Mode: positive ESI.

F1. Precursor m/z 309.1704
- Abundant (above 50% of base peak): 69.071 [C5H9+]; 81.071 [C6H9+]; 95.087 [C7H11+]; 107.086 [C8H11+]; 109.066 [C7H9O+]; 109.102 [C8H13+]; 119.086 [C9H11+]; 121.102; 123.081; 133.102; 147.081 [C10H11O+]; 161.097 [C11H13O+]; 175.076 [C11H11O2+]; 175.112 [C12H15O+]; 189.092 [C12H13O2+]; 193.087 [C11H13O3+]; 203.107 [C13H15O2+]; 217.087; 231.102 [C14H15O3+]; 231.138 [C15H19O2+]; 249.111; 277.145 [C16H21O4+]; 291.161 [C17H23O4+]; 309.171 [C17H25O5+ precursor]
- Less abundant (10-50%): 93.071 [C7H9+]; 105.071 [C8H9+]; 135.081 [C9H11O+]; 145.102 [C11H13+]
Annotation: C17H25O5+; most likely C17H24O5 as [M+H]+. No structure assigned. (p = 0.71). Eluted at 8.6 min.

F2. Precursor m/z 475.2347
- Abundant (above 50% of base peak): 59.050 [C3H7O+]
- Less abundant (10-50%): 57.035 [C3H5O+]; 69.071 [C5H9+]; 81.071 [C6H9+]; 83.050 [C5H7O+]; 93.071 [C7H9+]; 95.086 [C7H11+]; 96.082; 97.065 [C6H9O+]; 105.071 [C8H9+]; 107.086 [C8H11+]; 109.029 [C6H5O2+]; 109.066 [C7H9O+]; 109.102 [C8H13+]; 111.045 [C6H7O2+]; 115.076 [C6H11O2+]; 119.086 [C9H11+]; 121.066 [C8H9O+]; 121.102; 123.081; 125.024 [C6H5O3+]; 135.081 [C9H11O+]; 145.102 [C11H13+]; 147.117 [C11H15+]; 149.097 [C10H13O+]; 157.102 [C12H13+]; 159.118 [C12H15+]; 475.233 [C26H35O8+ precursor]
Annotation: Ion formula probably C26H35O8+. (p = 0.85). Eluted at 8.9 min.

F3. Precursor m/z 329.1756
- Abundant (above 50% of base peak): 81.071 [C6H9+]; 95.086 [C7H11+]; 128.144; 269.155 [C18H21O2+]; 329.179 [C20H25O4+ precursor]
- Less abundant (10-50%): 67.055 [C5H7+]; 69.071 [C5H9+]; 93.071 [C7H9+]; 95.050 [C6H7O+]; 97.066 [C6H9O+]; 105.071 [C8H9+]; 107.086 [C8H11+]; 109.066 [C7H9O+]; 109.102 [C8H13+]; 119.086 [C9H11+]; 121.102; 123.081; 133.101; 135.081 [C9H11O+]; 158.118; 159.118 [C12H15+]; 183.117 [C14H15+]; 195.118 [C15H15+]; 255.141 [C17H19O2+]; 269.119 [C17H17O3+]; 283.137; 283.169 [C19H23O2+]; 311.165 [C20H23O3+]
Annotation: Composition C20H25O4+; not identified further. (p = 1.00). Eluted at 8.5 min.
Possible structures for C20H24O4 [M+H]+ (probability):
Crocetin, CC(C=CC=C(C)C(=O)O)=CC=CC=C(C)C=CC=C(C)C(=O)O, p=22%
none of these, p=78%

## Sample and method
Listed for the study as a whole: Synechococcus, environmental samples
Acquired on: Q Exactive
This injection: method: Pos mode, MS2
Dataset: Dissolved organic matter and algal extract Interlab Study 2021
